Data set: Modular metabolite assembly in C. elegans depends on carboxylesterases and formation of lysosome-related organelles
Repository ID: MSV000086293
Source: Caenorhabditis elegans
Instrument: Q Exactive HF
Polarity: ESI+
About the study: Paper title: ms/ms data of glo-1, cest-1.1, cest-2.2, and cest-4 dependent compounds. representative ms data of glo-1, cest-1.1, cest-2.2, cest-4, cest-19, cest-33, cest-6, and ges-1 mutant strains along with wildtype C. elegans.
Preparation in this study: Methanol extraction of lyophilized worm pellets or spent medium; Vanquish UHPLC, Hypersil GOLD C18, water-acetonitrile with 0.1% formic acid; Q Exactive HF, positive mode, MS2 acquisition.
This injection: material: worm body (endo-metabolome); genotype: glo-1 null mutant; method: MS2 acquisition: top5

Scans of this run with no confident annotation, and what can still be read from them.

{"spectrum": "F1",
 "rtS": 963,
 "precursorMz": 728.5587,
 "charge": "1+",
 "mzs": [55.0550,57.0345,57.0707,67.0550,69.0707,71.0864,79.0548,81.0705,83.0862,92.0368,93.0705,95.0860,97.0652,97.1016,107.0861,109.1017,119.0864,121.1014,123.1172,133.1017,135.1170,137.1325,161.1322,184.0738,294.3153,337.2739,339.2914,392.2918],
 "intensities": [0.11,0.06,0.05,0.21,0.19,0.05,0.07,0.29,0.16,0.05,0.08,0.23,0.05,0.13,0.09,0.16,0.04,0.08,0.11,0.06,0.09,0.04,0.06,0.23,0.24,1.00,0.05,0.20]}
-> Ion formula C41H79NO7P+; adduct and structure open. Likely class: Glycerophospholipids. (p = 1.00).
Peaks:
  339.2914: C21H39O3+
  184.0738: C5H15NO4P+
  161.1322: C12H17+
  137.1325: C10H17+
  135.1170: C10H15+
  133.1017: C10H13+
  123.1172: C9H15+
  121.1014: C9H13+
  119.0864: C9H11+
  109.1017: C8H13+
  107.0861: C8H11+
  97.1016: C7H13+
  97.0652: C6H9O+
  95.0860: C7H11+
  93.0705: C7H9+
  83.0862: C6H11+
  81.0705: C6H9+
  79.0548: C6H7+
  71.0864: C5H11+
  69.0707: C5H9+
  67.0550: C5H7+
  57.0707: C4H9+
  57.0345: C3H5O+
  55.0550: C4H7+

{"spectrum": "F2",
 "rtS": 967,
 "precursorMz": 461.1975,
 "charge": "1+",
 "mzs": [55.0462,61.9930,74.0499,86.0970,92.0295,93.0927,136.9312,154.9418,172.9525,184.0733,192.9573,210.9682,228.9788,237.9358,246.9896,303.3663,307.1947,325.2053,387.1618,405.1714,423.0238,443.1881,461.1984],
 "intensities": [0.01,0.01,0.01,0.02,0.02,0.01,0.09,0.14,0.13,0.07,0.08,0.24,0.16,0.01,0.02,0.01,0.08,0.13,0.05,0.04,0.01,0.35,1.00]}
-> Neutral losses: H2O to 443.1881. Small ions: 86.0970 C5H12N+.

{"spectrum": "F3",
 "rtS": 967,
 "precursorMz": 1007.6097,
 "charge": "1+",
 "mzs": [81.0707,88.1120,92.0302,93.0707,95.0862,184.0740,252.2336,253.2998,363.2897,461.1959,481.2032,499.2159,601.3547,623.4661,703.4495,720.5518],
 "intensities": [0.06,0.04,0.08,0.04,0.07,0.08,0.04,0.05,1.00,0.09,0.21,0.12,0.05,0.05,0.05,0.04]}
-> Likely the lipid LPE 20:3 (C25H46NO7P, [2M+H]+). Another ion of the same compound would help confirm this. (p = 0.85).
Peaks:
  703.4495: C37H69O8P2+
  461.1959: C21H34O9P+
  363.2897: C23H39O3+
  252.2336: C16H30NO+
  184.0740: C5H15NO4P+
  95.0862: C7H11+
  81.0707: C6H9+

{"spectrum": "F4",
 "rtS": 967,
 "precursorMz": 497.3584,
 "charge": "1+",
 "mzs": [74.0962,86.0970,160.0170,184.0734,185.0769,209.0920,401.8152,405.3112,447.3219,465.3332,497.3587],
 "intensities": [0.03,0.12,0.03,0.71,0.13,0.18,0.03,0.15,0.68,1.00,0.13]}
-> Neutral losses: CH4O to 465.3332. Small ions: 86.0970 C5H12N+.

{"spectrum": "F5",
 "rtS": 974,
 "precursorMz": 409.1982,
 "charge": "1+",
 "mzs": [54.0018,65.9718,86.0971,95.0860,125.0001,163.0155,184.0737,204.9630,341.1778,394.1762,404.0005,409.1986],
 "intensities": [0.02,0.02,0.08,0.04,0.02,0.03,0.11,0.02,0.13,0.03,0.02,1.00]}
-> Small ions: 95.0860 C7H11+, 86.0971 C5H12N+.

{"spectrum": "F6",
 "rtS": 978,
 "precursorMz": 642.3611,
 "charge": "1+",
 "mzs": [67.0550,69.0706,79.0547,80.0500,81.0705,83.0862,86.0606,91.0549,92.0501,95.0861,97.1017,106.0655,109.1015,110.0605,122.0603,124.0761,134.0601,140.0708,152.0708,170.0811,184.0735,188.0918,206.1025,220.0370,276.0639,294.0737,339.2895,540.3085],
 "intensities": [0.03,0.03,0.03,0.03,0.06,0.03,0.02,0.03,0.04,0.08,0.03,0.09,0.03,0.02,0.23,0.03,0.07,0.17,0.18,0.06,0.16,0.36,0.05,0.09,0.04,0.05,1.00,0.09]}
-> Small ions: 152.0708 C8H10NO2+, 140.0708 C7H10NO2+, 134.0601 C8H8NO+, 122.0603 C7H8NO+, 106.0655 C7H8N+, 95.0861 C7H11+, 81.0705 C6H9+.

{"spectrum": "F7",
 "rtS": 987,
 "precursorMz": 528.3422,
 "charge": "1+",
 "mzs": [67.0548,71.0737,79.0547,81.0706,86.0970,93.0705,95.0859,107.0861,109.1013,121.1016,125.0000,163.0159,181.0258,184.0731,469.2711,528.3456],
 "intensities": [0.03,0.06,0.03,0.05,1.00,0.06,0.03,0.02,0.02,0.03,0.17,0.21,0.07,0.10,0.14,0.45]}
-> Tentative composition C28H51NO6P+. Likely class: Glycerophospholipids. (p = 0.85).
Peaks:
  528.3456: precursor
  184.0731: C5H15NO4P+
  181.0258: C5H10O5P+
  163.0159: C5H8O4P+
  125.0000: C2H6O4P+
  93.0705: C7H9+
  86.0970: C5H12N+
  81.0706: C6H9+

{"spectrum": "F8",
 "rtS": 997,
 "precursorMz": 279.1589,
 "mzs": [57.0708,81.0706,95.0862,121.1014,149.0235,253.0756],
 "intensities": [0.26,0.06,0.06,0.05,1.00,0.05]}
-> Tentatively Dibutyl phthalate, CCCCOC(=O)c1ccccc1C(=O)OCCCC or a related isomer (C16H22O4, [M+H]+). Likely class: Benzene and substituted derivatives. (p = 0.66).
Chance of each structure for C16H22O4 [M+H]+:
  Dibutyl phthalate, CCCCOC(=O)c1ccccc1C(=O)OCCCC 0.66
  Diisobutyl phthalate, CC(C)COC(=O)c1ccccc1C(=O)OCC(C)C 0.08
  not listed 0.26
Peaks:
  149.0235: C8H5O3+
  121.1014: C9H13+
  95.0862: C7H11+
  81.0706: C6H9+
  57.0708: C4H9+

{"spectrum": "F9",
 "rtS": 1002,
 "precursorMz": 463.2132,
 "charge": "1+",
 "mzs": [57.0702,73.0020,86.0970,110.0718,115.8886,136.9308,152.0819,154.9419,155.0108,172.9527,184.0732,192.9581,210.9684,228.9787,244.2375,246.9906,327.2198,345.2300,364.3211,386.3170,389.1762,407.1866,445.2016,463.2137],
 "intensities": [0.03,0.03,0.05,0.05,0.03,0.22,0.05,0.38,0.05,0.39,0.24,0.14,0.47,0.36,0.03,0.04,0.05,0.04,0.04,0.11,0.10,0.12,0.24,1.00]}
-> Small ions: 110.0718 C5H8N3+, 86.0970 C5H12N+, 57.0702 C4H9+.

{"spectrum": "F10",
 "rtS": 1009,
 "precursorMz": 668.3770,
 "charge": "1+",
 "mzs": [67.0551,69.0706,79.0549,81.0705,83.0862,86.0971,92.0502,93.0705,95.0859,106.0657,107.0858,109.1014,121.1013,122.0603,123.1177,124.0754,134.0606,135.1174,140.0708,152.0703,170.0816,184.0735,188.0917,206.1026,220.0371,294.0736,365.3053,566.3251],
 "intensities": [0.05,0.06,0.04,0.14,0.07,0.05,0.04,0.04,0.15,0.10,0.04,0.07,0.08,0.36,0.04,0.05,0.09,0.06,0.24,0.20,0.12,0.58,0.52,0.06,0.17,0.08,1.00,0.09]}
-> Small ions: 170.0816 C8H12NO3+, 140.0708 C7H10NO2+, 135.1174 C10H15+, 122.0603 C7H8NO+, 121.1013 C9H13+, 109.1014 C8H13+, 106.0657 C7H8N+, 95.0859 C7H11+, 86.0971 C5H12N+, 83.0862 C6H11+, 81.0705 C6H9+, 69.0706 C5H9+, 67.0551 C5H7+.

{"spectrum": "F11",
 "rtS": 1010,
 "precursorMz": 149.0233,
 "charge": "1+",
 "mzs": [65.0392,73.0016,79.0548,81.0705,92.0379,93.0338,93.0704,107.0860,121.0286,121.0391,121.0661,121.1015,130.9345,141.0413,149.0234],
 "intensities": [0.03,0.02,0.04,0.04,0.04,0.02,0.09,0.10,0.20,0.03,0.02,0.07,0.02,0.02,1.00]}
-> Ion formula C8H5O3+; adduct and structure open.

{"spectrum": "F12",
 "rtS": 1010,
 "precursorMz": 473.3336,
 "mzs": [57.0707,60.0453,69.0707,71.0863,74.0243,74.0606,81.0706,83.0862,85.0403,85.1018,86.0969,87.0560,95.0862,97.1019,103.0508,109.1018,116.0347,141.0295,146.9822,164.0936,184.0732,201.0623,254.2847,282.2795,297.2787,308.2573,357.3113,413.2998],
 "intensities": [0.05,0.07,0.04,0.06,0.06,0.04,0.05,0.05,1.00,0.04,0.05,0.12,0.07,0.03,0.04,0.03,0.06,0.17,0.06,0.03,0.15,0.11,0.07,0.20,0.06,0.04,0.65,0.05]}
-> Small ions: 116.0347 C4H6NO3+, 95.0862 C7H11+, 87.0560 C3H7N2O+, 85.0403 C3H5N2O+, 81.0706 C6H9+, 74.0243 C2H4NO2+, 71.0863 C5H11+, 57.0707 C4H9+.

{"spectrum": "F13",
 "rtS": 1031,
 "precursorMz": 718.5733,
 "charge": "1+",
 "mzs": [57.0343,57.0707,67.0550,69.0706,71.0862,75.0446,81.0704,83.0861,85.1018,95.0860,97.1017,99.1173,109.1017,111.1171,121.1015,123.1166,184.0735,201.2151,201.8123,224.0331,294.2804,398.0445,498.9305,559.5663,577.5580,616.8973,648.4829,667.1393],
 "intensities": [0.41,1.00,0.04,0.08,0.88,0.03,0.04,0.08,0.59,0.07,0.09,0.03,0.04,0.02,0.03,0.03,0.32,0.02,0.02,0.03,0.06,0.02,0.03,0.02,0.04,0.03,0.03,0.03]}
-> C40H81NO7P+; most likely C40H80NO7P as [M+H]+. No structure assigned. Likely class: Glycerophospholipids. (p = 0.80).
Peaks:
  294.2804: C19H36NO+
  184.0735: C5H15NO4P+
  109.1017: C8H13+
  97.1017: C7H13+
  95.0860: C7H11+
  85.1018: C6H13+
  83.0861: C6H11+
  81.0704: C6H9+
  71.0862: C5H11+
  69.0706: C5H9+
  67.0550: C5H7+
  57.0707: C4H9+
  57.0343: C3H5O+

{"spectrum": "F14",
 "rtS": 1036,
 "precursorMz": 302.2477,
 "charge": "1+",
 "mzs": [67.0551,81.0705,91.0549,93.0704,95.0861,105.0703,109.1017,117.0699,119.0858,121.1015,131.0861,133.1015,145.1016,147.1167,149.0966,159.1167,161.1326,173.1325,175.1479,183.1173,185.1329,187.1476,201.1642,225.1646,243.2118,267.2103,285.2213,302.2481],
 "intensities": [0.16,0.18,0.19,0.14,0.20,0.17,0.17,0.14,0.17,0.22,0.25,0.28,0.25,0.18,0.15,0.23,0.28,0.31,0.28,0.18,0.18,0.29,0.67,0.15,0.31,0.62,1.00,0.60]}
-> Ion formula C20H32NO+; adduct and structure open. (p = 0.99).
Peaks:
  302.2481: precursor
  243.2118: C18H27+ (loss of C2H5NO)
  225.1646: C17H21+ (loss of C3H11NO)
  201.1642: C15H21+
  185.1329: C14H17+
  173.1325: C13H17+
  161.1326: C12H17+
  159.1167: C12H15+
  149.0966: C10H13O+
  147.1167: C11H15+
  145.1016: C11H13+
  133.1015: C10H13+
  131.0861: C10H11+
  121.1015: C9H13+
  119.0858: C9H11+
  117.0699: C9H9+
  109.1017: C8H13+
  105.0703: C8H9+
  95.0861: C7H11+
  93.0704: C7H9+
  91.0549: C7H7+
  81.0705: C6H9+
  67.0551: C5H7+

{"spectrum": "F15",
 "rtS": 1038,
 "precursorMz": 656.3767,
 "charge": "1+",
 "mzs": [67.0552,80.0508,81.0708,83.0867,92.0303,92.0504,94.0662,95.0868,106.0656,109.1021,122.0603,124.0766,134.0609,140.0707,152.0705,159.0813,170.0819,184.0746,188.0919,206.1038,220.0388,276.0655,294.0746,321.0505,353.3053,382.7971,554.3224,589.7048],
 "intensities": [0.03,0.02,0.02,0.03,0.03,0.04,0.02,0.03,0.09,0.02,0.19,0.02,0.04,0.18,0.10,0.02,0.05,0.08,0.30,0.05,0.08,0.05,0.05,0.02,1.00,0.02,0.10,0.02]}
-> Small ions: 140.0707 C7H10NO2+, 122.0603 C7H8NO+, 106.0656 C7H8N+.

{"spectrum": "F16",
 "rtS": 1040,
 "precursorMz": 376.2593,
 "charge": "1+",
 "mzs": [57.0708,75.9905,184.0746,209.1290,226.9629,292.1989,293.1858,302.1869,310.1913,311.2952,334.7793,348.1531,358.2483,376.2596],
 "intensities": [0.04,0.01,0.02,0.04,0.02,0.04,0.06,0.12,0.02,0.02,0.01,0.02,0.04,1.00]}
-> Tentatively CC(C)(C)C(=O)Nc1cc(NC(=O)C(C)(C)C)cc(NC(=O)C(C)(C)C)c1 or a related isomer (C21H33N3O3, [M+H]+).

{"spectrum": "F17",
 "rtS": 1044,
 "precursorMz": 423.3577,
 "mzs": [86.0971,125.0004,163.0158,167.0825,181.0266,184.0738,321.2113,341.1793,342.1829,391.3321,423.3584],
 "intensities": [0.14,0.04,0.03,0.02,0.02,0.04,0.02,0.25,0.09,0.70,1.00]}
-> Tentative composition C25H47N2O3+.

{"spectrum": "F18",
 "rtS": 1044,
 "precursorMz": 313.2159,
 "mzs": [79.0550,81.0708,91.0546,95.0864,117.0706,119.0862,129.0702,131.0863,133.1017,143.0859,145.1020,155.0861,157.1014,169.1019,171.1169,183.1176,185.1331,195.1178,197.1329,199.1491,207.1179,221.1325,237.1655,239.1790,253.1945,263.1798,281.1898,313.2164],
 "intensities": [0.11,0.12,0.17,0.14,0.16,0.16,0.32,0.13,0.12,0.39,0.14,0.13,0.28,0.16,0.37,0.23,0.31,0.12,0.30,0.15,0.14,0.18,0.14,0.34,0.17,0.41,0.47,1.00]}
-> Ion formula C21H29O2+; adduct and structure open. (p = 1.00).
Peaks:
  313.2164: precursor
  263.1798: C20H23+ (loss of CH6O2)
  237.1655: C18H21+ (loss of C3H8O2)
  199.1491: C15H19+
  197.1329: C15H17+
  195.1178: C15H15+
  185.1331: C14H17+
  183.1176: C14H15+
  171.1169: C13H15+
  169.1019: C13H13+
  157.1014: C12H13+
  155.0861: C12H11+
  145.1020: C11H13+
  143.0859: C11H11+
  133.1017: C10H13+
  131.0863: C10H11+
  129.0702: C10H9+
  119.0862: C9H11+
  117.0706: C9H9+
  95.0864: C7H11+
  91.0546: C7H7+
  81.0708: C6H9+
  79.0550: C6H7+

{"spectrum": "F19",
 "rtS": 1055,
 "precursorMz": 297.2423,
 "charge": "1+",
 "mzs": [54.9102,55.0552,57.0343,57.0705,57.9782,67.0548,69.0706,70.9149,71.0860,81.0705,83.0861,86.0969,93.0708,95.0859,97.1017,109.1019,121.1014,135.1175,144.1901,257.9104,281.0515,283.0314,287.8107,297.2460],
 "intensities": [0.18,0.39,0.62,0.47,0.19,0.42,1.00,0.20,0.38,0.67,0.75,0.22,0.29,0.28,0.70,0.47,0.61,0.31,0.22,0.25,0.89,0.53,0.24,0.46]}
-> Small ions: 135.1175 C10H15+, 121.1014 C9H13+, 109.1019 C8H13+, 97.1017 C7H13+, 95.0859 C7H11+, 93.0708 C7H9+, 86.0969 C5H12N+, 83.0861 C6H11+, 81.0705 C6H9+, 71.0860 C5H11+, 69.0706 C5H9+, 67.0548 C5H7+, 57.0705 C4H9+. Often a marker: 86.0969 (leucine or isoleucine immonium); isomers are possible.
